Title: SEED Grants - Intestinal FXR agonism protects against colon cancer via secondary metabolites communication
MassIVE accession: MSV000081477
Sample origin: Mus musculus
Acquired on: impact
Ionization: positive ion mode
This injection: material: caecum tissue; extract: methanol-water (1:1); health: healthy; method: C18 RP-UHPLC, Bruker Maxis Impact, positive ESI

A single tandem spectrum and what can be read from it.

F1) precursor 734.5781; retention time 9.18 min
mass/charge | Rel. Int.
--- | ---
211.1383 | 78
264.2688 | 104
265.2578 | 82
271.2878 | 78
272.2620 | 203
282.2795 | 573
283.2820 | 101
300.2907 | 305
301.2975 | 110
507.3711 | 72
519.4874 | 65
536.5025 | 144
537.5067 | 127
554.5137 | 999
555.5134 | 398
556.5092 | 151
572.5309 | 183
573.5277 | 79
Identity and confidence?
Losses from the precursor: C6H12O6 to 554.5137. C40H80NO10+; most likely C40H79NO10 as [M+H]+. No structure assigned. This scan alone may not settle the call.
